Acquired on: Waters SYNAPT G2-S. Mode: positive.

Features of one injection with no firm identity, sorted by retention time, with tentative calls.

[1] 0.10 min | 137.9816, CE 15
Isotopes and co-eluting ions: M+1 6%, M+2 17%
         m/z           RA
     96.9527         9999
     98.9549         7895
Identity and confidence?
Reads as inorganic or metal-containing ion. A better scan would help confirm this. (p = 0.78)

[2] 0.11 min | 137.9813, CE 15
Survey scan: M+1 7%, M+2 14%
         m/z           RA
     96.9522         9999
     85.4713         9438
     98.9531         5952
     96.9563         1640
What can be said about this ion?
Reads as inorganic or metal-containing ion. (p = 0.80)

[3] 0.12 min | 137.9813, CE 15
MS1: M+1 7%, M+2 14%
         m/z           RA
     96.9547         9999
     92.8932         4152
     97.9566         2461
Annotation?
Reads as inorganic or metal-containing ion. A better scan would help confirm this. (p = 0.78)

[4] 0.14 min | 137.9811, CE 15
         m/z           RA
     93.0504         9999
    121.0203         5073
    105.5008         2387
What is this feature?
Reads as inorganic or metal-containing ion. A better scan would help confirm this. (p = 0.78)

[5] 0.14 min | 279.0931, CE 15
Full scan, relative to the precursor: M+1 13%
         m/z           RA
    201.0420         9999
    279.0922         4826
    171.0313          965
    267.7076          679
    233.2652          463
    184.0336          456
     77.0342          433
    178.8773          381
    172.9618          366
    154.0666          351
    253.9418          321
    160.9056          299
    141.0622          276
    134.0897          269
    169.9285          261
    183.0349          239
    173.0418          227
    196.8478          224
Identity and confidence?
[M+H]+ of C18H15OP; best candidate, uncertain: Triphenylphosphine oxide, O=P(c1ccccc1)(c1ccccc1)c1ccccc1. Much of the strong signal is not assigned to this ion.

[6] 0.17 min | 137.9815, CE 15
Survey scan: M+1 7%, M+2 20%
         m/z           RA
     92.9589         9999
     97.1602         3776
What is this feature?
Reads as inorganic or metal-containing ion. A better scan would help confirm this. (p = 0.78)

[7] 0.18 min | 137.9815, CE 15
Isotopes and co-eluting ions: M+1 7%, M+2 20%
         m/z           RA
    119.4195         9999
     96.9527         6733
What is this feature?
Reads as inorganic or metal-containing ion. A better scan would help confirm this. (p = 0.78)

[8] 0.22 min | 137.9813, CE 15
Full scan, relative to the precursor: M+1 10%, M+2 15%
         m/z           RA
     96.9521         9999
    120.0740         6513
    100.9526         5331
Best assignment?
Reads as inorganic or metal-containing ion. A better scan would help confirm this. (p = 0.78)

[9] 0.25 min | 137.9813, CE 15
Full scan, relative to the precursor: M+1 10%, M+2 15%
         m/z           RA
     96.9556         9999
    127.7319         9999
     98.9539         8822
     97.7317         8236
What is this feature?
Reads as inorganic or metal-containing ion. A better scan would help confirm this. (p = 0.78)

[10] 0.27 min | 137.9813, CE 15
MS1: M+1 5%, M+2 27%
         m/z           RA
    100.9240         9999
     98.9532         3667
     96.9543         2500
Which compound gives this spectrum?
Reads as inorganic or metal-containing ion. (p = 0.80)

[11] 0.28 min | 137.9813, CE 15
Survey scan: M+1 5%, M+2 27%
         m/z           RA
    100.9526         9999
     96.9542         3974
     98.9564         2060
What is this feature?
Reads as inorganic or metal-containing ion. (p = 0.80)

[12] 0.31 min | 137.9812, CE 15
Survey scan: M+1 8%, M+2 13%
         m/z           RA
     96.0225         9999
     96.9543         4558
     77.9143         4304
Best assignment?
Reads as inorganic or metal-containing ion. A better scan would help confirm this. (p = 0.78)

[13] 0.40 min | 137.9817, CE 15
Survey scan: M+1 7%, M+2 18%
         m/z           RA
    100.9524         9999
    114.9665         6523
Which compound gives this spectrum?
Reads as inorganic or metal-containing ion. A better scan would help confirm this. (p = 0.78)

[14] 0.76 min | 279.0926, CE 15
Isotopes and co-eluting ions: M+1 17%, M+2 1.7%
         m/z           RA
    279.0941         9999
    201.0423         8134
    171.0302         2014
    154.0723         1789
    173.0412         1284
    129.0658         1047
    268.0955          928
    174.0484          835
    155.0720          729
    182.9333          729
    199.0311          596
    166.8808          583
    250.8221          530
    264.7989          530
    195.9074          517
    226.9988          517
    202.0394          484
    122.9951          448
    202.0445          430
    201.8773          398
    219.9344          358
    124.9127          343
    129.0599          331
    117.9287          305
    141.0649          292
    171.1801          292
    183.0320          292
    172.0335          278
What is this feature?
The ion is C18H16OP+. Much of the strong signal is not assigned to this ion.

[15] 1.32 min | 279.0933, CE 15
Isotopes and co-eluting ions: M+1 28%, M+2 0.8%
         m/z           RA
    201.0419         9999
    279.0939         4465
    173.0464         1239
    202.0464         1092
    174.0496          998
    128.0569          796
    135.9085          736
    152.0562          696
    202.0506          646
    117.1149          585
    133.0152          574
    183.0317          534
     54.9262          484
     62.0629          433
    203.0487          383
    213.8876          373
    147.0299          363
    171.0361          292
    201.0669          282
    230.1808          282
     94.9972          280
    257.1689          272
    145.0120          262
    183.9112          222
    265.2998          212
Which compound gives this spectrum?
Ion formula probably C18H16OP+. A better scan would help confirm this. Much of the strong signal is not assigned to this ion.

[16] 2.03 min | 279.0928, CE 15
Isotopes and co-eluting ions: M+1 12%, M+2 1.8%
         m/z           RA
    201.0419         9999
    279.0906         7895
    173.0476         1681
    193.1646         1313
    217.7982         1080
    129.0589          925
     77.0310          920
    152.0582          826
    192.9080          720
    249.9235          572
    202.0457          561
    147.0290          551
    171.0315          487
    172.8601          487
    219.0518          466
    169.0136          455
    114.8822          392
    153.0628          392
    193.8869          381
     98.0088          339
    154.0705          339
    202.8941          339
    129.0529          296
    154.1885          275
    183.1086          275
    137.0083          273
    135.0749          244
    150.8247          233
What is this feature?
The ion is C18H16OP+. Much of the strong signal is not assigned to this ion.

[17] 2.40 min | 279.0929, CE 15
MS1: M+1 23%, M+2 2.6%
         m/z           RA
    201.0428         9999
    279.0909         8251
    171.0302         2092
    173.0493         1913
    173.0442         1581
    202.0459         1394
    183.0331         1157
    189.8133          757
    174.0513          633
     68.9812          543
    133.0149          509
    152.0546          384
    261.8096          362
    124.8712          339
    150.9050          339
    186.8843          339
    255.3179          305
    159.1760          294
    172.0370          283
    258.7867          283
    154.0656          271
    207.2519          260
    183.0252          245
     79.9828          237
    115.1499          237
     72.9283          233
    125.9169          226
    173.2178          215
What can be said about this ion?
Likely Triphenylphosphine oxide, O=P(c1ccccc1)(c1ccccc1)c1ccccc1 (C18H15OP, [M+H]+). Much of the strong signal is not assigned to this ion.

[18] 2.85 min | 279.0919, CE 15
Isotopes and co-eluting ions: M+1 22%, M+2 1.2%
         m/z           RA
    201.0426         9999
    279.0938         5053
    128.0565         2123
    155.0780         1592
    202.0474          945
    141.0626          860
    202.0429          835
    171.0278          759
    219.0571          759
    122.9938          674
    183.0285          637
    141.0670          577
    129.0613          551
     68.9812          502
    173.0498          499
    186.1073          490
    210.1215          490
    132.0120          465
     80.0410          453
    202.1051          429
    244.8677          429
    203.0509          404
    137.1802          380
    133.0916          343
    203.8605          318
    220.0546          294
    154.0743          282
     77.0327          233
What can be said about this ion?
The ion is C18H16OP+. Much of the strong signal is not assigned to this ion.

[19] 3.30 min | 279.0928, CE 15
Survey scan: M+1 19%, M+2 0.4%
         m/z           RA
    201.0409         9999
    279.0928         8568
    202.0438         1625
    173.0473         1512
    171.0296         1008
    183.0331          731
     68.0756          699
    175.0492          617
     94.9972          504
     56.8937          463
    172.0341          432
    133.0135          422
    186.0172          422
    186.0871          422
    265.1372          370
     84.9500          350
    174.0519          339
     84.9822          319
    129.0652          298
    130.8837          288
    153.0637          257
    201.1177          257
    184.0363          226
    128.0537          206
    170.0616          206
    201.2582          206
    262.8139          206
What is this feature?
Likely Triphenylphosphine oxide, O=P(c1ccccc1)(c1ccccc1)c1ccccc1 (C18H15OP, [M+H]+). Much of the strong signal is not assigned to this ion.
